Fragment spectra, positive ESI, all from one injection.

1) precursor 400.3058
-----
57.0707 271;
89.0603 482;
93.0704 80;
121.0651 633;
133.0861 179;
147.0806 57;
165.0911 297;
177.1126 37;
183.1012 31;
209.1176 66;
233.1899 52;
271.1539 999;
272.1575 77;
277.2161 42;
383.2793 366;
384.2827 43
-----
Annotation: Likely Triton X-45(n=4), CC(C)(C)CC(C)(C)c1ccc(OCCOCCOCCOCCO)cc1 (C22H38O5, [M+NH4]+). Likely class: Benzene and substituted derivatives. Estimated probability 0.80. RT = 3.0 min.
Candidates for C22H38O5 [M+NH4]+, with the chance of each: Triton X-45(n=4), CC(C)(C)CC(C)(C)c1ccc(OCCOCCOCCOCCO)cc1, p=80%; not listed, p=20%

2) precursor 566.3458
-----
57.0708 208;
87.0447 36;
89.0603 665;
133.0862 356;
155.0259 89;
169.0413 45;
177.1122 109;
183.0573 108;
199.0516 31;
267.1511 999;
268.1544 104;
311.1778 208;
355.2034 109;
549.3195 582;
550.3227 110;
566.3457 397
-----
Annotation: Formula candidates: C27H53NO9P+ (93% of fragment height); C29H48N3O8+ (98% of fragment height). Precursor loses NH3 to 549.3195. Fragments with one fitting formula: 89.0603 C4H9O2+, 57.0708 C4H9+. Commonly read as 89.0603 (polyethylene glycol unit), though other structures fit. RT = 3.0 min

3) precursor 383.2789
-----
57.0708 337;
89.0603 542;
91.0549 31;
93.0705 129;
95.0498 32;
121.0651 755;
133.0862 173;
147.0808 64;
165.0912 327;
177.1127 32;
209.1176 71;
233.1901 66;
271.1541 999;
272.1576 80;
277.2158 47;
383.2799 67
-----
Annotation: Likely Triton X-45(n=4), CC(C)(C)CC(C)(C)c1ccc(OCCOCCOCCOCCO)cc1 (C22H38O5, [M+H]+). Likely class: Benzene and substituted derivatives. Estimated probability 0.77. RT = 3.0 min.
Candidates for C22H38O5 [M+H]+, with the chance of each: Triton X-45(n=4), CC(C)(C)CC(C)(C)c1ccc(OCCOCCOCCOCCO)cc1, p=77%; not listed, p=23%

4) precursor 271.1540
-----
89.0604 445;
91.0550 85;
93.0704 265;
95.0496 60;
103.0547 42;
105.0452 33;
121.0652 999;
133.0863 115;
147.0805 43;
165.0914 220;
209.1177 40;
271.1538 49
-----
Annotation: Likely 2-[2-[2-(2-phenoxyethoxy)ethoxy]ethoxy]ethanol, OCCOCCOCCOCCOc1ccccc1 (C14H22O5, [M+H]+). Likely class: Phenol ethers. Estimated probability 0.77. RT = 3.0 min.
Candidates for C14H22O5 [M+H]+, with the chance of each: 2-[2-[2-(2-phenoxyethoxy)ethoxy]ethoxy]ethanol, OCCOCCOCCOCCOc1ccccc1, p=77%; not listed, p=23%

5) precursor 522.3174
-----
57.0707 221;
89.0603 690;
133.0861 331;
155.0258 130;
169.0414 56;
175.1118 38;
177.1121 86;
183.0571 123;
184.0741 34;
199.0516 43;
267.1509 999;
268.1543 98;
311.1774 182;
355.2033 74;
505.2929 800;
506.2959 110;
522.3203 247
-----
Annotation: C26H49ClNO7+; most likely C26H45ClO7 as [M+NH4]+. No structure assigned. Estimated probability 0.87. RT = 3.0 min.
Candidates for C26H45ClO7 [M+NH4]+, with the chance of each: CC(C)(C)CC(C)(C)c1ccc(OCCOCCOCCOCCOCCOCCO)c(Cl)c1 (in silico), p=19%; not listed, p=81%

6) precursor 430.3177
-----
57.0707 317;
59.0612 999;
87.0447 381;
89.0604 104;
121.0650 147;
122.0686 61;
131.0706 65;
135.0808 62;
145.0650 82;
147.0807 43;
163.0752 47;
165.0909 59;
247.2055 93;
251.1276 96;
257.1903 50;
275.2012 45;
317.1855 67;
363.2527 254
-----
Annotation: Fragments with one fitting formula: 89.0604 C4H9O2+, 87.0447 C4H7O2+, 59.0612 C2H7N2+, 57.0707 C4H9+. RT = 3.0 min

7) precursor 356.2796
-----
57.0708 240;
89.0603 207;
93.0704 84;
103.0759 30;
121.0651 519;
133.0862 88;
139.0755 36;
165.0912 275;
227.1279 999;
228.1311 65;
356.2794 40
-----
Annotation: Likely CC(C)(C)CC(C)(C)c1ccc(OCCOCCOCCO)cc1 (C20H34O4, [M+NH4]+). Likely class: Benzene and substituted derivatives. Estimated probability 0.73. RT = 3.1 min.
Candidates for C20H34O4 [M+NH4]+, with the chance of each: CC(C)(C)CC(C)(C)c1ccc(OCCOCCOCCO)cc1, p=73%; not listed, p=27%

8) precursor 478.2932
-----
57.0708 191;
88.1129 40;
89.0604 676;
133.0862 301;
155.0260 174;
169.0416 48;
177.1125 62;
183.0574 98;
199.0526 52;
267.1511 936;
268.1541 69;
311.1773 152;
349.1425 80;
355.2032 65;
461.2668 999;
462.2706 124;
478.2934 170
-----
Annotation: Ion formula probably C24H45ClNO6+. Estimated probability 0.71. RT = 3.1 min.
Candidates for C24H41ClO6 [M+NH4]+, with the chance of each: CC(C)(C)CC(C)(C)c1ccc(OCCOCCOCCOCCOCCO)c(Cl)c1 (in silico), p=20%; not listed, p=80%

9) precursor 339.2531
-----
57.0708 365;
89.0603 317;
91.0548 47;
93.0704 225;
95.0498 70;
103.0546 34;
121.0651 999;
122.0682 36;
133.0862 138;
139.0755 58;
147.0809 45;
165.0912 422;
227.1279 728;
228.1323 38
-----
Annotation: [M+H]+ of C20H34O4; best candidate, uncertain: CC(C)(C)CC(C)(C)c1ccc(OCCOCCOCCO)cc1. Estimated probability 0.64. RT = 3.1 min.
Candidates for C20H34O4 [M+H]+, with the chance of each: CC(C)(C)CC(C)(C)c1ccc(OCCOCCOCCO)cc1, p=64%; not listed, p=36%

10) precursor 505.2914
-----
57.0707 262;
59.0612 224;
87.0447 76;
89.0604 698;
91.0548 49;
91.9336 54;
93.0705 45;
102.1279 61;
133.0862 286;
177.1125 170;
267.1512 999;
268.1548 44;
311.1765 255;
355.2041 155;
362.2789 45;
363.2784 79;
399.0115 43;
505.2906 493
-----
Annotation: Ion formula probably C26H46ClO7+. This ion alone may not settle the call. Estimated probability 0.84. RT = 3.1 min

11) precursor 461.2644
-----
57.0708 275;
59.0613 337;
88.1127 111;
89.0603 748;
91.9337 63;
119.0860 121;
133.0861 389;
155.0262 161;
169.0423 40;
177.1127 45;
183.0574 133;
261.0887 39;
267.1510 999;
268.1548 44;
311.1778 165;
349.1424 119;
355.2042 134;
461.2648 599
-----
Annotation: Formula candidates: C25H37N2O6+ (92% of fragment height). Fragments with one fitting formula: 119.0860 C9H11+, 89.0603 C4H9O2+, 88.1127 C5H14N+, 59.0613 C2H7N2+, 57.0708 C4H9+. Commonly read as 89.0603 (polyethylene glycol unit), though other structures fit. RT = 3.1 min

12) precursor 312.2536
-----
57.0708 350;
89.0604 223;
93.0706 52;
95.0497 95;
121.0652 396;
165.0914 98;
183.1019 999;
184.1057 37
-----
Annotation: Likely NP-40, CC(C)(C)CC(C)(C)c1ccc(OCCOCCO)cc1 (C18H30O3, [M+NH4]+). Estimated probability 0.73. RT = 3.2 min.
Candidates for C18H30O3 [M+NH4]+, with the chance of each: NP-40, CC(C)(C)CC(C)(C)c1ccc(OCCOCCO)cc1, p=73%; not listed, p=27%

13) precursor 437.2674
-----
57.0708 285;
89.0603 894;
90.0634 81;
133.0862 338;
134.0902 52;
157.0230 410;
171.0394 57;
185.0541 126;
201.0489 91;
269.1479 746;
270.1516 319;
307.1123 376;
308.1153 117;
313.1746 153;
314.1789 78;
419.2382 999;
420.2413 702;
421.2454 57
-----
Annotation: Precursor loses NH3 to 420.2413. Fragments with one fitting formula: 171.0394 C6H7N2O4+, 89.0603 C4H9O2+, 57.0708 C4H9+. Commonly read as 89.0603 (polyethylene glycol unit), though other structures fit. RT = 3.2 min

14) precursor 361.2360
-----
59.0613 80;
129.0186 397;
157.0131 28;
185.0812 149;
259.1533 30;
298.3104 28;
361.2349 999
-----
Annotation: [M+Na]+ of C20H34O4; best candidate, uncertain: CC(C)(C)CC(C)(C)c1ccc(OCCOCCOCCO)cc1. This ion alone may not settle the call. Estimated probability 0.68. RT = 3.2 min

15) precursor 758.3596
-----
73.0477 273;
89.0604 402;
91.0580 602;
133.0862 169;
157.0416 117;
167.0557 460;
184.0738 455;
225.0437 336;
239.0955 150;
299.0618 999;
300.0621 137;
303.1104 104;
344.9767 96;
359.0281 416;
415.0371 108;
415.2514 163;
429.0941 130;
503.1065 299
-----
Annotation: Fragments with one fitting formula: 89.0604 C4H9O2+. Commonly read as 89.0604 (polyethylene glycol unit), though other structures fit. RT = 3.2 min

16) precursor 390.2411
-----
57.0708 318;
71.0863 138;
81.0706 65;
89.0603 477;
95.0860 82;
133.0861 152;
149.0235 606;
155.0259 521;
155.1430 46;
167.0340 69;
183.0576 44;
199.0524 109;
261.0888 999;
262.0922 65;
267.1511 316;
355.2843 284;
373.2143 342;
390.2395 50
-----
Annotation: Ion formula probably C20H37ClNO4+. Estimated probability 0.58. RT = 3.3 min.
Candidates for C20H33ClO4 [M+NH4]+, with the chance of each: CC(C)(C)CC(C)(C)c1ccc(OCCOCCOCCO)c(Cl)c1 (in silico), p=15%; not listed, p=85%

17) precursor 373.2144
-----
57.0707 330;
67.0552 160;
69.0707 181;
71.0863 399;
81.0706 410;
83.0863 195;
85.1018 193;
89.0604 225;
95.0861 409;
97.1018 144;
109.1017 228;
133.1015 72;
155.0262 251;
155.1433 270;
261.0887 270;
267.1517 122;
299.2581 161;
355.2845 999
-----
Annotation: Fragments with one fitting formula: 109.1017 C8H13+, 95.0861 C7H11+, 81.0706 C6H9+, 71.0863 C5H11+, 57.0707 C4H9+. RT = 3.3 min

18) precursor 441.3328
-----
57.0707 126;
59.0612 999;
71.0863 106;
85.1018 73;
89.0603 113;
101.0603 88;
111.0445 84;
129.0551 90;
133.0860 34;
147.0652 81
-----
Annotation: Formula candidates: C24H45N2O5+ (89% of fragment height). Fragments with one fitting formula: 89.0603 C4H9O2+, 85.1018 C6H13+, 71.0863 C5H11+, 59.0612 C2H7N2+, 57.0707 C4H9+. RT = 3.4 min

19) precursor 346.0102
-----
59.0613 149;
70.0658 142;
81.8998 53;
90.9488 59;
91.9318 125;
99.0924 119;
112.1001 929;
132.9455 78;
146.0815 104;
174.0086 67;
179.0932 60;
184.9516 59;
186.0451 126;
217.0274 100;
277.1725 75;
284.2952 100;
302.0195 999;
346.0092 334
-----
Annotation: Likely iron adduct ion: FeC10H14N2O8+. Estimated probability 0.56. RT = 3.5 min

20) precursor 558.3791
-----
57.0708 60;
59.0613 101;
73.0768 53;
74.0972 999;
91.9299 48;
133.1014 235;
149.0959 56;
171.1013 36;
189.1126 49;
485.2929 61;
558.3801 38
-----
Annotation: Fragments with one fitting formula: 74.0972 C4H12N+, 73.0768 C3H9N2+, 59.0613 C2H7N2+, 57.0708 C4H9+. RT = 3.7 min

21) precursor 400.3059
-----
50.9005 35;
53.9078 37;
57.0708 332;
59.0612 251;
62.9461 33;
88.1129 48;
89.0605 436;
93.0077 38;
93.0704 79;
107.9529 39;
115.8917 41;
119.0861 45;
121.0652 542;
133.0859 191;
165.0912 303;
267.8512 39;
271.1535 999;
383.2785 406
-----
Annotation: Tentatively Triton X-45(n=4), CC(C)(C)CC(C)(C)c1ccc(OCCOCCOCCOCCO)cc1 or a related isomer (C22H38O5, [M+NH4]+). Estimated probability 0.52. RT = 3.8 min.
Candidates for C22H38O5 [M+NH4]+, with the chance of each: Triton X-45(n=4), CC(C)(C)CC(C)(C)c1ccc(OCCOCCOCCOCCO)cc1, p=39%; CCCCCC(C)(C)c1ccc(OCCOCCOCCOCCO)cc1, p=3%; not listed, p=58%

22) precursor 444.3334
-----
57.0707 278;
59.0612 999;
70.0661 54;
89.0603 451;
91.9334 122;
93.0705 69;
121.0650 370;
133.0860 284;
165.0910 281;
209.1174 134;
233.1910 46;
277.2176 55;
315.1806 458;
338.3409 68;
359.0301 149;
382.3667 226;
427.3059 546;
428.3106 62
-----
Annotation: Composition C24H46NO6+; not identified further. Likely class: Benzene and substituted derivatives. Estimated probability 1.00. RT = 3.9 min

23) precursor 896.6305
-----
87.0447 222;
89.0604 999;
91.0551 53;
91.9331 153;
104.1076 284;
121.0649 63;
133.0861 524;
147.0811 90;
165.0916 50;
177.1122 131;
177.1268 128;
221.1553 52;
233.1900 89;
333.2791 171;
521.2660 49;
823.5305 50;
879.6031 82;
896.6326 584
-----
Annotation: Fragments with one fitting formula: 104.1076 C5H14NO+, 91.0551 C7H7+, 89.0604 C4H9O2+, 87.0447 C4H7O2+. Commonly read as 104.1076 (choline), 89.0604 (polyethylene glycol unit), though other structures fit. RT = 4.0 min

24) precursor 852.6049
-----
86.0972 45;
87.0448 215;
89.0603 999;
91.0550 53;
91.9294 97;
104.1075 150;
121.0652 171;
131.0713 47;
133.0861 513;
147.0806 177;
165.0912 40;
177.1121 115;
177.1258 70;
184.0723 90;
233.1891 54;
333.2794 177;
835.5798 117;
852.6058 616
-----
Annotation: Precursor loses NH3 to 835.5798. Fragments with one fitting formula: 104.1075 C5H14NO+, 91.0550 C7H7+, 89.0603 C4H9O2+, 87.0448 C4H7O2+. Commonly read as 104.1075 (choline), 89.0603 (polyethylene glycol unit), though other structures fit. RT = 4.0 min

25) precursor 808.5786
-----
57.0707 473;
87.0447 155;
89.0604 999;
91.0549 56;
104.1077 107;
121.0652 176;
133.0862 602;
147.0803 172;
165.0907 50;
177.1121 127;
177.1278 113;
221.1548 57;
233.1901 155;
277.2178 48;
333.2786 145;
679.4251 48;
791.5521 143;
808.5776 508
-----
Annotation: C42H82NO13+; most likely C42H78O13 as [M+NH4]+. No structure assigned. Estimated probability 0.82. RT = 4.1 min

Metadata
Organism or sample type: Homo sapiens
Acquired on: Q-Exactive
Preparation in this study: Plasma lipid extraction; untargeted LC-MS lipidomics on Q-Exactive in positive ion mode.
Method: positive mode LC-MS, Q-Exactive
Material: plasma
Clinical group: early-stage lung cancer
Project: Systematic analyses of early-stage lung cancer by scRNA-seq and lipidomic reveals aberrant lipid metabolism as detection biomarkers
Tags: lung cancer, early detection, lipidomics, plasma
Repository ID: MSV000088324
